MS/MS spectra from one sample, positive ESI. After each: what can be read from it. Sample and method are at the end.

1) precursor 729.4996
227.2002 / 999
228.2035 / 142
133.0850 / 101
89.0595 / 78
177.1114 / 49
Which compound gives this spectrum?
Likely CCCCCCCCCCCC(=O)OCCOCCOCCOCCOCCOCCOCCOCCOCCOCCOCCOCCO or a close isomer (C36H72O14, [M+H]+). Estimated probability 0.74. Eluted at 250 s.
Chance of each structure for C36H72O14 [M+H]+: CCCCCCCCCCCC(=O)OCCOCCOCCOCCOCCOCCOCCOCCOCCOCCOCCOCCO, p=0.74; none of these, p=0.26
Peak assignments: m/z 89.0595 C4H9O2+; m/z 133.0850 C6H13O3+; m/z 177.1114 C8H17O4+; m/z 227.2002 C14H27O2+

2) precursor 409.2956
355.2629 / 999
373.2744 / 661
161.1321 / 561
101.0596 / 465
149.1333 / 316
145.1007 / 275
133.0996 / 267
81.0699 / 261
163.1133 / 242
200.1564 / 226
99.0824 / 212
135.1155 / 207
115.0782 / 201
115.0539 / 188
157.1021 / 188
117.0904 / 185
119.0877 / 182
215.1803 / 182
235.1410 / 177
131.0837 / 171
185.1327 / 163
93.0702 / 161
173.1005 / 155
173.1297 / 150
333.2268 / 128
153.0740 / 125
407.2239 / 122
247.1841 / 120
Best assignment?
Best ion formula, uncertain: C24H41O5+. Eluted at 186 s.

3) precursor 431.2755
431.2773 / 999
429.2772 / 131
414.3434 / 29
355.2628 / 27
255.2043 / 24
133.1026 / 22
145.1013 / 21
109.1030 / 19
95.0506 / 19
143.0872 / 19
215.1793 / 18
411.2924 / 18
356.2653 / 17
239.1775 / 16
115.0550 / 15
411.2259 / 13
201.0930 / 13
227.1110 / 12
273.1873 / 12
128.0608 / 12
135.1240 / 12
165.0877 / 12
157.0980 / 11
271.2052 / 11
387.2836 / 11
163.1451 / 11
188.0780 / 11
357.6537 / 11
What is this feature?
Best ion formula, uncertain: C24H40NaO5+. This ion alone may not settle the call. Eluted at 187 s.

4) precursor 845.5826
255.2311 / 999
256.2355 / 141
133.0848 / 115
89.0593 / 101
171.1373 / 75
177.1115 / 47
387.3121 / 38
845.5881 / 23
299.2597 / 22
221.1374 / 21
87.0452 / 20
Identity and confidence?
[M+H]+ of C42H84O16; a weak lead is CCCCCCCCCCCCCC(=O)OCCOCCOCCOCCOCCOCCOCCOCCOCCOCCOCCOCCOCCOCCO or something close to it. Estimated probability 0.62. Eluted at 280 s.
Chance of each structure for C42H84O16 [M+H]+: CCCCCCCCCCCCCC(=O)OCCOCCOCCOCCOCCOCCOCCOCCOCCOCCOCCOCCOCCOCCO, p=0.62; none of these, p=0.38
Peak assignments: m/z 89.0593 C4H9O2+; m/z 133.0848 C6H13O3+; m/z 171.1373 C10H19O2+; m/z 177.1115 C8H17O4+; m/z 255.2311 C16H31O2+; m/z 845.5881 C42H85O16+ (precursor)

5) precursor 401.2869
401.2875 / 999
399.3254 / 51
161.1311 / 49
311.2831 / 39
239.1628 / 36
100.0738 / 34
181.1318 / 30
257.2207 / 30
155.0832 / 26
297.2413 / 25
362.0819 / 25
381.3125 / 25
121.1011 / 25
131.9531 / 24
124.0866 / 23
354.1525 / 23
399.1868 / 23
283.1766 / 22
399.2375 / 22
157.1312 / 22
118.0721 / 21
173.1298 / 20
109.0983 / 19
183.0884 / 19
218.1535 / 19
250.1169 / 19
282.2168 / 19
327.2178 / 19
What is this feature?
Ion formula C20H42NaO6+; adduct and structure open. This ion alone may not settle the call. Eluted at 240 s.

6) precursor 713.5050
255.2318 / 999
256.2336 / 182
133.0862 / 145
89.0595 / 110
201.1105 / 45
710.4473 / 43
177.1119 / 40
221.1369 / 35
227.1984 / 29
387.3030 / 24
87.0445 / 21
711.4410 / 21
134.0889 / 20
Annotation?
[M+H]+ of C36H72O13; a weak lead is CCCCCCCCCCCCCC(=O)OCCOCCOCCOCCOCCOCCOCCOCCOCCOCCOCCO or something close to it. Estimated probability 0.60. Eluted at 288 s.
Chance of each structure for C36H72O13 [M+H]+: CCCCCCCCCCCCCC(=O)OCCOCCOCCOCCOCCOCCOCCOCCOCCOCCOCCO, p=0.60; none of these, p=0.40
Peak assignments: m/z 89.0595 C4H9O2+; m/z 133.0862 C6H13O3+; m/z 177.1119 C8H17O4+; m/z 255.2318 C16H31O2+

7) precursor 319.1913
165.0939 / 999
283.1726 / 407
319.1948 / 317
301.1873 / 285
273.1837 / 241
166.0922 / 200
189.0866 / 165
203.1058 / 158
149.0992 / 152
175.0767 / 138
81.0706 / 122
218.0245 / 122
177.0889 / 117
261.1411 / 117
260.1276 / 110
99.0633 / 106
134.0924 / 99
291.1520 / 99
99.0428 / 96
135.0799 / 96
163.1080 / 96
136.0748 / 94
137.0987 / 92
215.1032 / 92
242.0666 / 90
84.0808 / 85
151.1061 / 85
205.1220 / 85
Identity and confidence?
Ion formula C19H27O4+; adduct and structure open. This scan alone may not settle the call. Much of the strong signal is not assigned to this ion. Eluted at 190 s.

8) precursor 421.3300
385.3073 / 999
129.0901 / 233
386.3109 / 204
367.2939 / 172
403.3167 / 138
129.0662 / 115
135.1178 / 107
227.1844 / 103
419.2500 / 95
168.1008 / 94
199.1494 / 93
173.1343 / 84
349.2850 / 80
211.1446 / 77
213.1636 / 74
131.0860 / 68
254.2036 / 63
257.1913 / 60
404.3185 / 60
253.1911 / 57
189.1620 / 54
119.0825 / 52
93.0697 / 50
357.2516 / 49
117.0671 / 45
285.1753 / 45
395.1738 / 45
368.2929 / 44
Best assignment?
Best ion formula, uncertain: C26H45O4+. Eluted at 184 s.

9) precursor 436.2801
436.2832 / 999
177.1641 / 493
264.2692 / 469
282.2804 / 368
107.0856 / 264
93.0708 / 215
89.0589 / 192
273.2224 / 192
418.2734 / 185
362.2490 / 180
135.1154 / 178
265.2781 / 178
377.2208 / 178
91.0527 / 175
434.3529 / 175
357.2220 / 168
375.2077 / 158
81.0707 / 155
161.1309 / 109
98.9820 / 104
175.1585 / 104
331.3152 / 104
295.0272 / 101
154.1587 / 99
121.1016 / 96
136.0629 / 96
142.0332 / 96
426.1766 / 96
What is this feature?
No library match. No formula scored well. Small ions: 154.1587 C10H20N+, 107.0856 C8H11+. Eluted at 237 s.

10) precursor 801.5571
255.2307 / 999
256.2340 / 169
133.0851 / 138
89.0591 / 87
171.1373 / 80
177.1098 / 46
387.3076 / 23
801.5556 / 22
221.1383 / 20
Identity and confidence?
Likely CCCCCCCCCCCCCC(=O)OCCOCCOCCOCCOCCOCCOCCOCCOCCOCCOCCOCCOCCO or a close isomer (C40H80O15, [M+H]+). Estimated probability 0.73. Eluted at 283 s.
Chance of each structure for C40H80O15 [M+H]+: CCCCCCCCCCCCCC(=O)OCCOCCOCCOCCOCCOCCOCCOCCOCCOCCOCCOCCOCCO, p=0.73; none of these, p=0.27
Peak assignments: m/z 89.0591 C4H9O2+; m/z 133.0851 C6H13O3+; m/z 171.1373 C10H19O2+; m/z 255.2307 C16H31O2+; m/z 801.5556 C40H81O15+ (precursor)

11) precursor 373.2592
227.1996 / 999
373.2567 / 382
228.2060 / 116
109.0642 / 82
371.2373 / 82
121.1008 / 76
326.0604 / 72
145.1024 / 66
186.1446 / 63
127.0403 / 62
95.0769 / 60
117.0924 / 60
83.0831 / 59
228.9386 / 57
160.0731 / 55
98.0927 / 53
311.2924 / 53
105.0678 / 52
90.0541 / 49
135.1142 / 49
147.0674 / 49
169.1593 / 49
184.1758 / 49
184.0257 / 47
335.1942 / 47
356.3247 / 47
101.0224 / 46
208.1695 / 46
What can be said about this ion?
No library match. Ranked ion formulas (unconfirmed): C20H37O6+ (score 0.09, explains 31%). Small ions: 121.1008 C9H13+, 109.0642 C7H9O+. Eluted at 269 s.

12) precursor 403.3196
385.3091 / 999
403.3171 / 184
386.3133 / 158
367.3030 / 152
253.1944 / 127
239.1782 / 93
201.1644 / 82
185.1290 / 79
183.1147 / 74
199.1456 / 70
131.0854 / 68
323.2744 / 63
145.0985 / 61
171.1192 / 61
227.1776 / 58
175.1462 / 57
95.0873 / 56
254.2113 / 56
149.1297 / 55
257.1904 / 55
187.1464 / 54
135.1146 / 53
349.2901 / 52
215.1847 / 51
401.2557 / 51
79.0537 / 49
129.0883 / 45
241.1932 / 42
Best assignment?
Ion formula C26H43O3+; adduct and structure open. This scan alone may not settle the call. Estimated probability 0.92. Eluted at 183 s.
Peak assignments: m/z 79.0537 C6H7+; m/z 131.0854 C10H11+; m/z 257.1904 C18H25O+; m/z 385.3091 C26H41O2+ (H2O lost); m/z 403.3171 C26H43O3+ (precursor)

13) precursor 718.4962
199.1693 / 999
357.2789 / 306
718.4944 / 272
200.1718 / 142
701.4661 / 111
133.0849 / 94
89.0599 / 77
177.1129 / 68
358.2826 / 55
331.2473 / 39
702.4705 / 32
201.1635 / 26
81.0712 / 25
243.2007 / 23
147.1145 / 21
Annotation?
[M+NH4]+ of C34H68O14; best candidate, uncertain: CCCCCCCCCC(=O)OCCOCCOCCOCCOCCOCCOCCOCCOCCOCCOCCOCCO. Class: Fatty Acyls. Estimated probability 0.60. Eluted at 217 s.
Chance of each structure for C34H68O14 [M+NH4]+: CCCCCCCCCC(=O)OCCOCCOCCOCCOCCOCCOCCOCCOCCOCCOCCOCCO, p=0.60; none of these, p=0.40
Peak assignments: m/z 89.0599 C4H9O2+; m/z 133.0849 C6H13O3+; m/z 199.1693 C12H23O2+; m/z 357.2789 C24H37O2+; m/z 701.4661 C34H69O14+ (NH3 lost); m/z 718.4944 C34H72NO14+ (precursor)

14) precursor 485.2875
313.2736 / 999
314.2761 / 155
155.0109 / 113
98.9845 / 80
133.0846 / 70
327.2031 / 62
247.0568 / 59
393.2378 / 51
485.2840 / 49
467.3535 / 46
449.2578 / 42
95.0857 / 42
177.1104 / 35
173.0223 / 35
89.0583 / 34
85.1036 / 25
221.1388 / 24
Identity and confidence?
A weak lead: LPG 16:0, C22H45O9P, [M+H]+. Estimated probability 0.59. Eluted at 230 s.
Peak assignments: m/z 95.0857 C7H11+; m/z 98.9845 H4O4P+; m/z 155.0109 C3H8O5P+; m/z 247.0568 C6H16O8P+; m/z 313.2736 C19H37O3+; m/z 485.2840 C22H46O9P+ (precursor)

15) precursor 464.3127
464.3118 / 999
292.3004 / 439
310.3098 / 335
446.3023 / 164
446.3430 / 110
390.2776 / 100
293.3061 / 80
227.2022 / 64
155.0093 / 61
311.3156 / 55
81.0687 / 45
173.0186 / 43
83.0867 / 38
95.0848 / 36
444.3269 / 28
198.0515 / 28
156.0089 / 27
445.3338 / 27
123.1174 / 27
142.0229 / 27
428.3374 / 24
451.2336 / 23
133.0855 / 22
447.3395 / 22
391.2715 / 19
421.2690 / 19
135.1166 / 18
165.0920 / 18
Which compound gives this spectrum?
Ion formula C23H47NO6P+; adduct and structure open. Eluted at 268 s.

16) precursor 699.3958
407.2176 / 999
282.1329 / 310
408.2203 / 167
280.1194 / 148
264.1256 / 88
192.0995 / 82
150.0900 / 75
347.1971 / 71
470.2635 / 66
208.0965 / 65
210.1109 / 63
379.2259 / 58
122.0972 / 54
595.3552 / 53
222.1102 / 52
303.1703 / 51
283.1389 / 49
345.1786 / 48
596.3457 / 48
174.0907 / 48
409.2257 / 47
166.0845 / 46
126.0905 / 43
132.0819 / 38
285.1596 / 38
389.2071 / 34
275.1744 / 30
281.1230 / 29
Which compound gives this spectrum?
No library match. Ranked ion formulas (unconfirmed): C37H55N4O9+ (score 0.30, explains 93%). Eluted at 181 s.

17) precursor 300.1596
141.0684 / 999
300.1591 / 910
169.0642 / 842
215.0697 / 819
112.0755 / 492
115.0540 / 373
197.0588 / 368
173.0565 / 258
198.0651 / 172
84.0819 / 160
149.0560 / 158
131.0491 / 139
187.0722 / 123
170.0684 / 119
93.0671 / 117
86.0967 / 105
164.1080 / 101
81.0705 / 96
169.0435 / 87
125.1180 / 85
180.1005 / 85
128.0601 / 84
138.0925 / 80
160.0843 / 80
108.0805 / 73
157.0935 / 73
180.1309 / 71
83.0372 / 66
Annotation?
Best ion formula, uncertain: C18H22NO3+. This scan alone may not settle the call. Estimated probability 0.85. Eluted at 186 s.
Peak assignments: m/z 81.0705 C6H9+; m/z 86.0967 C5H12N+; m/z 108.0805 C7H10N+; m/z 112.0755 C6H10NO+; m/z 115.0540 C9H7+; m/z 131.0491 C9H7O+; m/z 169.0642 C12H9O+; m/z 197.0588 C13H9O2+; m/z 215.0697 C13H11O3+ (C5H11N lost); m/z 300.1591 C18H22NO3+ (precursor)

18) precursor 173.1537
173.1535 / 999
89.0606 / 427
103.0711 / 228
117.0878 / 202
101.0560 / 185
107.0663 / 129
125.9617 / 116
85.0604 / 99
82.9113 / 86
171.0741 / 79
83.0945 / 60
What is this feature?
C10H21O2+; most likely C10H20O2 as [M+H]+. No structure assigned. Eluted at 240 s.

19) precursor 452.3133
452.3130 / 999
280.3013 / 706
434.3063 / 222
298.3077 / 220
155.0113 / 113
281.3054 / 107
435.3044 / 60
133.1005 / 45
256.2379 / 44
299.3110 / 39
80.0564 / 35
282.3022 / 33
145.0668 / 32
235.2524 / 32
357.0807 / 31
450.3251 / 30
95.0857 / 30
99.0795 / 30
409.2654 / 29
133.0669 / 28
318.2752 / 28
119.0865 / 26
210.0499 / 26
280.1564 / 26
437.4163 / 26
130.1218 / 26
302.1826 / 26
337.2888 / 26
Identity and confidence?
Ion formula C22H47NO6P+; adduct and structure open. Eluted at 275 s.

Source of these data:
Organism: Homo sapiens
Instrument: maXis
Study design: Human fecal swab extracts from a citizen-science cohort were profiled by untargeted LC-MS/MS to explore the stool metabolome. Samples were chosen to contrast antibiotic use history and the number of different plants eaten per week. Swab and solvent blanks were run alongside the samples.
Sample: extract: 90% ethanol; material: feces (swab extract)
Dataset: AMG 500 09202016
Tags: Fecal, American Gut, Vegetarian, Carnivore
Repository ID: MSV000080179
